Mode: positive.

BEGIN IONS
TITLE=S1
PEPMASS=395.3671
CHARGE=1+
57.0706 49 C4H9+
67.0548 17 C5H7+
69.0705 41 C5H9+
71.0861 48 C5H11+
81.0704 100 C6H9+
83.0860 37 C6H11+
85.1016 34 C6H13+
89.0601 84
93.0701 25 C7H9+
95.0859 57 C7H11+
97.1014 36 C7H13+
105.0701 30 C8H9+
107.0857 34 C8H11+
109.1013 58 C8H13+
111.1169 25 C8H15+
119.0857 21 C9H11+
121.1013 30 C9H13+
123.1169 27 C9H15+
131.0854 20 C10H11+
133.0857 43
133.1010 57 C10H13+
135.1166 29 C10H15+
137.1321 13 C10H17+
145.1010 85 C11H13+
147.1166 61 C11H15+
149.1322 24 C11H17+
157.1012 16 C12H13+
159.1166 79 C12H15+
161.1323 32 C12H17+
163.1475 15 C12H19+
173.1322 33 C13H17+
187.1478 13 C14H19+
195.1224 26
212.1183 14
213.1632 17 C16H21+
219.1742 14
END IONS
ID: Ion formula probably C29H47+. It comes off at 58.1 min.

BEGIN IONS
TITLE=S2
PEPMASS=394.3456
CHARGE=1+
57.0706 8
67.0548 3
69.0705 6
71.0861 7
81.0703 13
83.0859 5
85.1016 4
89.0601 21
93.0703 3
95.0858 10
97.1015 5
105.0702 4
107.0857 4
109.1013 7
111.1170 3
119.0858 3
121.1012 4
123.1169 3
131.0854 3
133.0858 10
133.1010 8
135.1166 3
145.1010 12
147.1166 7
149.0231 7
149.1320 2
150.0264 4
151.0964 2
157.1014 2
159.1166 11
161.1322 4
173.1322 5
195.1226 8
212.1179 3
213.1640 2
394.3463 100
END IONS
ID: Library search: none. No confident formula. Fragments with one fitting formula: 173.1322 C13H17+, 161.1322 C12H17+, 159.1166 C12H15+, 157.1014 C12H13+, 151.0964 C6H15O4+, 149.0231 C8H5O3+, 147.1166 C11H15+, 145.1010 C11H13+, 135.1166 C10H15+, 133.1010 C10H13+, 133.0858 C6H13O3+, 131.0854 C10H11+, 123.1169 C9H15+, 121.1012 C9H13+, 119.0858 C9H11+, 111.1170 C8H15+, 109.1013 C8H13+, 107.0857 C8H11+, 105.0702 C8H9+, 97.1015 C7H13+, 95.0858 C7H11+, 93.0703 C7H9+, 89.0601 C4H9O2+, 85.1016 C6H13+, 83.0859 C6H11+, 81.0703 C6H9+. It comes off at 58.2 min.

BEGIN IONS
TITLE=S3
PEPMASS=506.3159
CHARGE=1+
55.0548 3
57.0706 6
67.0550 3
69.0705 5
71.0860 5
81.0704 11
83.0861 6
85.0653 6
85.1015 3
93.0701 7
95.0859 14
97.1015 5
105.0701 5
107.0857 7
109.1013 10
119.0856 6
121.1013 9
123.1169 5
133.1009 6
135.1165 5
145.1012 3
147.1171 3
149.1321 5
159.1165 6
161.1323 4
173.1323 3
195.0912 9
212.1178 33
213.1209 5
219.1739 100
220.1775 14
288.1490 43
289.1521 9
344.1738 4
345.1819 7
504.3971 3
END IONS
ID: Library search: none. No confident formula. Fragments with one fitting formula: 133.1009 C10H13+, 123.1169 C9H15+, 121.1013 C9H13+, 119.0856 C9H11+, 109.1013 C8H13+, 107.0857 C8H11+, 105.0701 C8H9+, 97.1015 C7H13+, 95.0859 C7H11+, 93.0701 C7H9+, 85.0653 C5H9O+, 83.0861 C6H11+, 81.0704 C6H9+. It comes off at 58.2 min.

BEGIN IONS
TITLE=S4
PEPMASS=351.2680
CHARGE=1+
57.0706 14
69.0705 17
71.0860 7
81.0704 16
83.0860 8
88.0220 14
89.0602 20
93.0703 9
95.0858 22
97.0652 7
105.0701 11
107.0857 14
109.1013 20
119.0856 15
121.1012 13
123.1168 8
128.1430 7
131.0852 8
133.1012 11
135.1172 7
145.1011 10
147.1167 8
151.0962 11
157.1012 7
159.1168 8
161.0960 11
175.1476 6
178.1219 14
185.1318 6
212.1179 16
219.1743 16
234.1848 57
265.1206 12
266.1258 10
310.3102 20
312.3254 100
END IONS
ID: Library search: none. No confident formula. Fragments with one fitting formula: 161.0960 C11H13O+, 159.1168 C12H15+, 157.1012 C12H13+, 147.1167 C11H15+, 145.1011 C11H13+, 135.1172 C10H15+, 133.1012 C10H13+, 123.1168 C9H15+, 121.1012 C9H13+, 119.0856 C9H11+, 109.1013 C8H13+, 107.0857 C8H11+, 105.0701 C8H9+, 97.0652 C6H9O+, 95.0858 C7H11+, 93.0703 C7H9+, 89.0602 C4H9O2+, 83.0860 C6H11+, 81.0704 C6H9+, 71.0860 C5H11+. It comes off at 58.2 min.

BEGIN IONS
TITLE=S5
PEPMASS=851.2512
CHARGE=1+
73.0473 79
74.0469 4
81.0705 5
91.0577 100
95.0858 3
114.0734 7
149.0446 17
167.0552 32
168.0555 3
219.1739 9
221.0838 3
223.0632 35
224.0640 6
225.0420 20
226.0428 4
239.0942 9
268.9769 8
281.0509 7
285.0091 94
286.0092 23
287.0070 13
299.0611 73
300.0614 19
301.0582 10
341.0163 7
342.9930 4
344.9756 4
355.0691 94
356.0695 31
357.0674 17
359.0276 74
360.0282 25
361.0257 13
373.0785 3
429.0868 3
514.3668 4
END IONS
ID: Reads as siloxane background ion. It comes off at 58.3 min.

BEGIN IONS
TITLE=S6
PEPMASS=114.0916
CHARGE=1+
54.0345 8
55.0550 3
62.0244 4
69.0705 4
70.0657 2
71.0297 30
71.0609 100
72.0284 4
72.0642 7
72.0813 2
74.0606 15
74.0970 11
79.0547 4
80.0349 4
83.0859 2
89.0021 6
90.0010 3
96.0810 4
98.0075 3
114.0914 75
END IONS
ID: Ion C6H12NO+, likely [M+H]+ of C6H11NO; structure open. Much of the strong signal is not assigned to this ion. It comes off at 58.3 min.

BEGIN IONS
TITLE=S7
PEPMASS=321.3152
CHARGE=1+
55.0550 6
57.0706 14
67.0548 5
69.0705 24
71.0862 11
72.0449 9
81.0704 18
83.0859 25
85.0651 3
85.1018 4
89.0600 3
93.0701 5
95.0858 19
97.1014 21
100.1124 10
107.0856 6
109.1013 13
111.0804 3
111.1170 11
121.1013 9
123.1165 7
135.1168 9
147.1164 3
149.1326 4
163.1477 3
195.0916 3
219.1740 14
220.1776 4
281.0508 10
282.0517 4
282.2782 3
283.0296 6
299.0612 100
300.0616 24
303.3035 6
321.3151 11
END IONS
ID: Reads as siloxane background ion. It comes off at 58.3 min.

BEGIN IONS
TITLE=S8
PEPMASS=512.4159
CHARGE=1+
55.0549 3
57.0706 15 C4H9+
67.0548 7 C5H7+
69.0706 7 C5H9+
71.0861 10 C5H11+
81.0704 15 C6H9+
83.0860 8 C6H11+
85.1016 10 C6H13+
87.0443 4
89.0601 100 C4H9O2+
90.0634 5
93.0699 5 C7H9+
95.0860 17 C7H11+
97.1014 11 C7H13+
105.0700 3
109.1012 11 C8H13+
111.1167 4 C8H15+
119.0855 3
121.1010 5 C9H13+
123.1167 8 C9H15+
125.0957 4
133.0858 61 C6H13O3+
134.0886 4
135.1166 4
149.1322 4
177.1118 6 C8H17O4+
212.1174 11
219.1740 53 C15H23O+
220.1782 5
226.1225 3
256.2642 9 C16H34NO+
283.2616 7
294.1232 3
296.1398 18
296.1720 3
344.1787 3
END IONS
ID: Ion formula probably C26H58NO8+. It comes off at 58.3 min.
Possible structures for C26H54O8 [M+NH4]+ (probability): Dodecylheptaglycol, CCCCCCCCCCCCOCCOCCOCCOCCOCCOCCOCCO 35%; other 65%

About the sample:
Species: Nelumbo nucifera
MS platform: Q Exactive
Study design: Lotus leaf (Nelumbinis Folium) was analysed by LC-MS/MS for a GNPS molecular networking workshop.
Sample: method: Q Exactive; material: leaf
Study: Workshop molecular network
